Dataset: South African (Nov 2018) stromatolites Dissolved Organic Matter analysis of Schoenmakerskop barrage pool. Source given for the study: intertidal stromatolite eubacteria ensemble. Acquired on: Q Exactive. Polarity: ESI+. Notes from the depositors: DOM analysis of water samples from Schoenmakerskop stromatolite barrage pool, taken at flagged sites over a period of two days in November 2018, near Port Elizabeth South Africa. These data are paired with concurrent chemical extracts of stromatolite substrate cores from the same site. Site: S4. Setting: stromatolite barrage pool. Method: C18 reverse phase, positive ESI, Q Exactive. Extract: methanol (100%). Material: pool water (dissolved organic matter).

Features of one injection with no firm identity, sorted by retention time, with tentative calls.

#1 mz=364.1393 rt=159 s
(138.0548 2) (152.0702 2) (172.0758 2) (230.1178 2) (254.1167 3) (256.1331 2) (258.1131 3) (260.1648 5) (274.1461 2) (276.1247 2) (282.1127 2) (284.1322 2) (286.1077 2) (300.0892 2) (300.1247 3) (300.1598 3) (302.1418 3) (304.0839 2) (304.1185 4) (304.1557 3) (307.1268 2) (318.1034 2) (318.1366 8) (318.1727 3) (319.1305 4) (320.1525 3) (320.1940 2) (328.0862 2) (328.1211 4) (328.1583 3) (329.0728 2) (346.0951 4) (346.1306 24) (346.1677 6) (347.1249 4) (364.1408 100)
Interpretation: Likely formula C18H21NO7 ([M+H]+, ion C18H22NO7+).

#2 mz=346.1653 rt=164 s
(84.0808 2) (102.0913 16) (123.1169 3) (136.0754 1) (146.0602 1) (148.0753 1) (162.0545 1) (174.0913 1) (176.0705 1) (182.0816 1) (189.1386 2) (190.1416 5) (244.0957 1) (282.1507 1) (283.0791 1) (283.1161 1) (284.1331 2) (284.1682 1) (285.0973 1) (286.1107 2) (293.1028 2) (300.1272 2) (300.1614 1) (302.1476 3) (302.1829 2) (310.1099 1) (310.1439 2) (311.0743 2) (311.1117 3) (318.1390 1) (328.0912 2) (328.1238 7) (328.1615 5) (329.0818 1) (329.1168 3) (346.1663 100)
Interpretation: By mass alone: 148.0753 C9H10NO+, 136.0754 C8H10NO+, 123.1169 C9H15+, 102.0913 C5H12NO+, 84.0808 C5H10N+. Formula: undetermined. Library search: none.

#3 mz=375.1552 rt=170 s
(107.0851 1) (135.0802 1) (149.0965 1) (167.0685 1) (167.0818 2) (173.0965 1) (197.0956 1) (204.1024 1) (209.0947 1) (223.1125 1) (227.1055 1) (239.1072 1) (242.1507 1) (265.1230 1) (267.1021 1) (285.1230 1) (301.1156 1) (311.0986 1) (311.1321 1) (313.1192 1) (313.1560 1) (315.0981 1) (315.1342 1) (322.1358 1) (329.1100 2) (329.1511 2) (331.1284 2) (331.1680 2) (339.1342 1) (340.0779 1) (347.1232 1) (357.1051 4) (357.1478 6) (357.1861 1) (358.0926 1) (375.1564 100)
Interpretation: Tentative composition C19H23N2O6+. This scan alone may not settle the call.

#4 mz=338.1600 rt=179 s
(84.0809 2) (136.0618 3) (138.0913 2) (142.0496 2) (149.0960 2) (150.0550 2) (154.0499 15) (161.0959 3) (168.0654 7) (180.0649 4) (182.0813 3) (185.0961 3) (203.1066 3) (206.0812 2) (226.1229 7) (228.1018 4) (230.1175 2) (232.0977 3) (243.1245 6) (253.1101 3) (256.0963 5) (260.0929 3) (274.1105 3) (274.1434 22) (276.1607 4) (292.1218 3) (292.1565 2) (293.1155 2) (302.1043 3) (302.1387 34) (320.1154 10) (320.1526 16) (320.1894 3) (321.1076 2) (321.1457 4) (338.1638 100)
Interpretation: Precursor loses 2 H2O to 302.1387, CH2O2 + H2O to 274.1434. By mass alone: 168.0654 C8H10NO3+, 154.0499 C7H8NO3+, 149.0960 C10H13O+, 142.0496 C6H8NO3+, 138.0913 C8H12NO+, 136.0618 C5H6N5+, 84.0809 C5H10N+. Formula: undetermined. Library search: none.

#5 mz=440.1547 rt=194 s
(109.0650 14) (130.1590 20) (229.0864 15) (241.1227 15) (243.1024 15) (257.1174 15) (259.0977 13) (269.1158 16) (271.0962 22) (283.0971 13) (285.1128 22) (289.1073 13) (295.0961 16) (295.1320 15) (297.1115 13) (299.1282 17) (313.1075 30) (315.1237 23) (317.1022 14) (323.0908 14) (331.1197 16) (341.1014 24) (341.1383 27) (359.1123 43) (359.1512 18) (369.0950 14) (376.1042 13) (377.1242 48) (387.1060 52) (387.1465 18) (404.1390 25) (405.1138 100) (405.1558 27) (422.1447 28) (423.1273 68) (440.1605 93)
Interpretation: Precursor loses NH3 to 423.1273, H2O to 422.1447. By mass alone: 130.1590 C8H20N+, 109.0650 C7H9O+. Formula: undetermined. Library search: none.

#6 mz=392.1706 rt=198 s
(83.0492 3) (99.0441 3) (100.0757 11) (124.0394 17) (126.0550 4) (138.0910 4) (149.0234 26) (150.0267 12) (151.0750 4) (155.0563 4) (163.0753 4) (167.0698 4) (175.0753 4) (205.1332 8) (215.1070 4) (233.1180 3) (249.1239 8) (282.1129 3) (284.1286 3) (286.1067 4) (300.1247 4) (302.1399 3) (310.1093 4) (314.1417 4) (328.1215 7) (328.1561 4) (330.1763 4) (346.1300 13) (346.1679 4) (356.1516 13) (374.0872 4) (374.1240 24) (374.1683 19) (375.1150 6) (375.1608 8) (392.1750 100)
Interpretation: By mass alone: 138.0910 C8H12NO+, 126.0550 C6H8NO2+, 124.0394 C6H6NO2+, 100.0757 C5H10NO+, 99.0441 C5H7O2+, 83.0492 C5H7O+. Formula: undetermined. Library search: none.

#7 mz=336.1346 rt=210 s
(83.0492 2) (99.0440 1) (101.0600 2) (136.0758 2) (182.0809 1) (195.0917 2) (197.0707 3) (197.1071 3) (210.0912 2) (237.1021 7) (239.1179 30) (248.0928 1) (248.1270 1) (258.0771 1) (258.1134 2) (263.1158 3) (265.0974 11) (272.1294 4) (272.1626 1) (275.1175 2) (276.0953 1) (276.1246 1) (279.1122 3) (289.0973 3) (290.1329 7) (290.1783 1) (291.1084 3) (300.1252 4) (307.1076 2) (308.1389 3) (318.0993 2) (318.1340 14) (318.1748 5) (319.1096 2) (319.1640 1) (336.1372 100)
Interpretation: Precursor loses CO to 308.1389. By mass alone: 136.0758 C8H10NO+, 101.0600 C5H9O2+, 83.0492 C5H7O+. Formula: undetermined. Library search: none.

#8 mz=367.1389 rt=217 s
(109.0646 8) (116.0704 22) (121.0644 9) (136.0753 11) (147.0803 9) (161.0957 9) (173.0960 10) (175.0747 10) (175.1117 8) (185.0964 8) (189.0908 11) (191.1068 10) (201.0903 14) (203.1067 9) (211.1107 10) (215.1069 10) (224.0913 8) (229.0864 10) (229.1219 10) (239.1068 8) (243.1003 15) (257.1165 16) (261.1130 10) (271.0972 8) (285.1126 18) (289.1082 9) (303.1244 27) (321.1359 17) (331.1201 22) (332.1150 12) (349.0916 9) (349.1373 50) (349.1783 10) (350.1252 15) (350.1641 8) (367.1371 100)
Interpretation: Tentative composition C18H23O8+.
Assigned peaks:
- 109.0646 C7H9O+
- 121.0644 C8H9O+
- 147.0803 C10H11O+
- 161.0957 C11H13O+
- 173.0960 C12H13O+ (loss of C6H10O7)
- 175.0747 C11H11O2+ (loss of C7H12O6)
- 175.1117 C12H15O+ (loss of C6H8O7)
- 185.0964 C13H13O+ (loss of C5H10O7)
- 189.0908 C12H13O2+ (loss of C6H10O6)
- 191.1068 C12H15O2+ (loss of C6H8O6)
- 201.0903 C13H13O2+ (loss of C5H10O6)
- 203.1067 C13H15O2+ (loss of C5H8O6)
- 211.1107 C15H15O+ (loss of C3H8O7)
- 215.1069 C14H15O2+ (loss of C4H8O6)
- 229.0864 C14H13O3+ (loss of C4H10O5)
- 229.1219 C15H17O2+ (loss of C3H6O6)
- 239.1068 C16H15O2+ (loss of C2H8O6)
- 257.1165 C16H17O3+ (loss of C2H6O5)
- 261.1130 C15H17O4+ (loss of C3H6O4)
- 271.0972 C16H15O4+ (loss of C2H8O4)
- 285.1126 C17H17O4+ (loss of CH6O4)
- 367.1371 C18H23O8+ precursor

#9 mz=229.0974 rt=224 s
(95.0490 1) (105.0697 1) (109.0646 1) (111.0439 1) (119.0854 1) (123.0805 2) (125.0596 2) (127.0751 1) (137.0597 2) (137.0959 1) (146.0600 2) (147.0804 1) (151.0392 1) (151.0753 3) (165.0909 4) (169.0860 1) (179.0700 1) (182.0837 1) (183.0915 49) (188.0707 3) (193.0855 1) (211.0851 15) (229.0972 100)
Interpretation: Likely formula C13H12N2O2 ([M+H]+, ion C13H13N2O2+).
Assigned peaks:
- 151.0753 C9H11O2+ (loss of C4H2N2)
- 183.0915 C12H11N2+ (loss of CH2O2)
- 188.0707 C11H10NO2+ (loss of C2H3N)
- 229.0972 C13H13N2O2+ precursor

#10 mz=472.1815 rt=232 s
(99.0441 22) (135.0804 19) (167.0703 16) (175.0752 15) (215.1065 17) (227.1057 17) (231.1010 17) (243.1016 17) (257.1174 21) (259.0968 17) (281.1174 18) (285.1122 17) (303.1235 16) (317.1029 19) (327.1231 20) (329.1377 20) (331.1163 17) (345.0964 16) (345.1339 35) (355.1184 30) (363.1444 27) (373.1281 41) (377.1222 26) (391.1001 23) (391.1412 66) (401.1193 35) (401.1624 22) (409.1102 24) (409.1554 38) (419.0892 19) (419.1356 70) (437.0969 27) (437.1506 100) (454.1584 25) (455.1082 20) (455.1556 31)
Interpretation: Likely formula C21H26O11 ([M+NH4]+, ion C21H30NO11+).
Assigned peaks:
- 99.0441 C5H7O2+
- 135.0804 C9H11O+
- 167.0703 C9H11O3+
- 175.0752 C11H11O2+
- 215.1065 C14H15O2+
- 227.1057 C15H15O2+
- 231.1010 C14H15O3+
- 243.1016 C15H15O3+
- 257.1174 C16H17O3+
- 259.0968 C15H15O4+
- 281.1174 C18H17O3+ (loss of C3H13NO8)
- 303.1235 C17H19O5+ (loss of C4H11NO6)
- 327.1231 C19H19O5+ (loss of C2H11NO6)
- 329.1377 C19H21O5+ (loss of C2H9NO6)
- 345.0964 C18H17O7+ (loss of C3H13NO4)
- 345.1339 C19H21O6+ (loss of C2H9NO5)
- 355.1184 C20H19O6+ (loss of CH11NO5)
- 363.1444 C19H23O7+ (loss of C2H7NO4)
- 373.1281 C20H21O7+ (loss of CH9NO4)
- 377.1222 C19H21O8+ (loss of C2H9NO3)
- 455.1556 C21H27O11+ (loss of NH3)

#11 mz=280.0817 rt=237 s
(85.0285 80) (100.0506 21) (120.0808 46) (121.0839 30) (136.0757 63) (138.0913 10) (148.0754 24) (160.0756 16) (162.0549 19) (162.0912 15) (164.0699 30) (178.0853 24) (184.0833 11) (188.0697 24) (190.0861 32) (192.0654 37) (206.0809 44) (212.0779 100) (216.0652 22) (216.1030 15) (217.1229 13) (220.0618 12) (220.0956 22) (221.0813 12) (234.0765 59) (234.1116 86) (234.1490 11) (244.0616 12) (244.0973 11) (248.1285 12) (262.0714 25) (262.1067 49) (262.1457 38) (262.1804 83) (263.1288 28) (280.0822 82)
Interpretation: Composition C13H14NO6+; not identified further.
Assigned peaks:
- 85.0285 C4H5O2+ (loss of C9H9NO4)
- 120.0808 C8H10N+ (loss of C5H4O6)
- 136.0757 C8H10NO+ (loss of C5H4O5)
- 148.0754 C9H10NO+ (loss of C4H4O5)
- 160.0756 C10H10NO+ (loss of C3H4O5)
- 162.0549 C9H8NO2+ (loss of C4H6O4)
- 162.0912 C10H12NO+ (loss of C3H2O5)
- 164.0699 C9H10NO2+ (loss of C4H4O4)
- 178.0853 C10H12NO2+ (loss of C3H2O4)
- 188.0697 C11H10NO2+ (loss of C2H4O4)
- 190.0861 C11H12NO2+ (loss of C2H2O4)
- 192.0654 C10H10NO3+ (loss of C3H4O3)
- 206.0809 C11H12NO3+ (loss of C2H2O3)
- 216.0652 C12H10NO3+ (loss of CH2O2 + H2O)
- 221.0813 C12H13O4+ (loss of CHNO2)
- 234.0765 C12H12NO4+ (loss of CH2O2)
- 262.0714 C13H12NO5+ (loss of H2O)
- 280.0822 C13H14NO6+ precursor

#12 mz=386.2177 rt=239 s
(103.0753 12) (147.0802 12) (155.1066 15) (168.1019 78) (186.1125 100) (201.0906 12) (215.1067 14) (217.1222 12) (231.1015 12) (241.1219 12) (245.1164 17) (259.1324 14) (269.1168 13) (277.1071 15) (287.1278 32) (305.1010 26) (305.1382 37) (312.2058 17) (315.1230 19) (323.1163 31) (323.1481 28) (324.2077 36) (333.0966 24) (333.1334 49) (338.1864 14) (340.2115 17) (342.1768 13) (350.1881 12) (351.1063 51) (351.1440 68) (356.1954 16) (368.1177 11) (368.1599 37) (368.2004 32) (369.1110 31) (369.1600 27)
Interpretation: Tentative composition C19H32NO7+.

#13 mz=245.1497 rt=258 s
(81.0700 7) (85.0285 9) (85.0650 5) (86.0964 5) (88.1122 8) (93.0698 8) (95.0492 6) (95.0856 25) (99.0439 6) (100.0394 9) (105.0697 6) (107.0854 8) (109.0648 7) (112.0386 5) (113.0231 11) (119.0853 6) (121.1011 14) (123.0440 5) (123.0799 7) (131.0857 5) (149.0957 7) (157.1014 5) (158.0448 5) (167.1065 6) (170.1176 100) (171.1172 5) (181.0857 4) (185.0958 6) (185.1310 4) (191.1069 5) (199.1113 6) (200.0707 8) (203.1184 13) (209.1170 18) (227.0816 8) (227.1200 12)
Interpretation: Tentative composition C11H21N2O4+.
Assigned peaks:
- 81.0700 C6H9+ (loss of C5H12N2O4)
- 85.0285 C4H5O2+ (loss of C7H16N2O2)
- 85.0650 C5H9O+ (loss of C6H12N2O3)
- 86.0964 C5H12N+ (loss of C6H9NO4)
- 88.1122 C5H14N+ (loss of C6H7NO4)
- 93.0698 C7H9+ (loss of C4H12N2O4)
- 95.0492 C6H7O+ (loss of C5H14N2O3)
- 95.0856 C7H11+ (loss of C4H10N2O4)
- 99.0439 C5H7O2+ (loss of C6H14N2O2)
- 100.0394 C4H6NO2+ (loss of C7H15NO2)
- 105.0697 C8H9+ (loss of C3H12N2O4)
- 107.0854 C8H11+ (loss of C3H10N2O4)
- 109.0648 C7H9O+ (loss of C4H12N2O3)
- 112.0386 C5H6NO2+ (loss of C6H15NO2)
- 113.0231 C5H5O3+ (loss of C6H16N2O)
- 119.0853 C9H11+ (loss of C2H10N2O4)
- 121.1011 C9H13+ (loss of C2H8N2O4)
- 123.0440 C7H7O2+ (loss of C4H14N2O2)
- 123.0799 C8H11O+ (loss of C3H10N2O3)
- 131.0857 C10H11+ (loss of CH10N2O4)
- 149.0957 C10H13O+ (loss of CH8N2O3)
- 158.0448 C6H8NO4+ (loss of C5H13N)
- 167.1065 C10H15O2+ (loss of CH6N2O2)
- 170.1176 C9H16NO2+ (loss of C2H5NO2)
- 181.0857 C10H13O3+ (loss of CH8N2O)

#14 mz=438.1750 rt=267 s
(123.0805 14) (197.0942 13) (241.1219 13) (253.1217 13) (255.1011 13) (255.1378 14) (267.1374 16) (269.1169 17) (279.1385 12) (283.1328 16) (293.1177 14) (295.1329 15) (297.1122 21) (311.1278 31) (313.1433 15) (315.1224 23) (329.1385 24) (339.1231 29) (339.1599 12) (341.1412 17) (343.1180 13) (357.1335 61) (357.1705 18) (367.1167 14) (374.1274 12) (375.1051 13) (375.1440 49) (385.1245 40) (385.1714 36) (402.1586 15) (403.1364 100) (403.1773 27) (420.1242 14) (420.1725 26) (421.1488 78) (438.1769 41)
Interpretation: Precursor loses NH3 to 421.1488. By mass alone: 123.0805 C8H11O+. Formula: undetermined. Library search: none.

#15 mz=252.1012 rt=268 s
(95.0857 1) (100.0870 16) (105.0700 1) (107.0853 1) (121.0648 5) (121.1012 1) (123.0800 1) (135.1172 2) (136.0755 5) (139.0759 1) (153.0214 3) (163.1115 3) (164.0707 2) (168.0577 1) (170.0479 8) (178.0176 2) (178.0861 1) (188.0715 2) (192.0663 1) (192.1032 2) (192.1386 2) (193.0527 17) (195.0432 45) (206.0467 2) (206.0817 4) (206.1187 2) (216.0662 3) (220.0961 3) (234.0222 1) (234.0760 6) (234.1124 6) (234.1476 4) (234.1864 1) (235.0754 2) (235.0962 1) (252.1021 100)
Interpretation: [M+H]+ of C11H14ClN5; best candidate, uncertain: Cycloguanil, CC1(C)N=C(N)N=C(N)N1c1ccc(Cl)cc1. Likely class: Triazines.
Ranked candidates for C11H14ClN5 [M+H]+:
- Cycloguanil, CC1(C)N=C(N)N=C(N)N1c1ccc(Cl)cc1, p=0.70
- 1-(3-chlorophenyl)-6,6-dimethyl-1,3,5-triazine-2,4-diamine, CC1(C)N=C(N)N=C(N)N1c1cccc(Cl)c1, p=0.11
- other, p=0.19
Assigned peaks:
- 100.0870 C4H10N3+ (loss of C7H5ClN2)
- 153.0214 C7H6ClN2+ (loss of C4H9N3)
- 170.0479 C7H9ClN3+ (loss of C4H6N2)
- 193.0527 C10H10ClN2+ (loss of CH5N3)
- 195.0432 C8H8ClN4+ (loss of C3H7N)
- 235.0754 C11H12ClN4+ (loss of NH3)
- 252.1021 C11H15ClN5+ precursor

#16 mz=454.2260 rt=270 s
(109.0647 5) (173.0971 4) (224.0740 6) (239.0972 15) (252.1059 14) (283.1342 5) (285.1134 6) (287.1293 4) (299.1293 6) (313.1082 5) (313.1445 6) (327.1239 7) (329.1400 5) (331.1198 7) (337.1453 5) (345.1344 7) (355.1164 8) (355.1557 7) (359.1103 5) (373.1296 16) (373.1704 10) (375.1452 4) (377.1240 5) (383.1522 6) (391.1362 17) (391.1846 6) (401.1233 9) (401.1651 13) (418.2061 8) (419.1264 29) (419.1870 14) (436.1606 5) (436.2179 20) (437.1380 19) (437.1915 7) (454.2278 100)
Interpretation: Tentative composition C17H37NNaO11+. This ion alone may not settle the call.
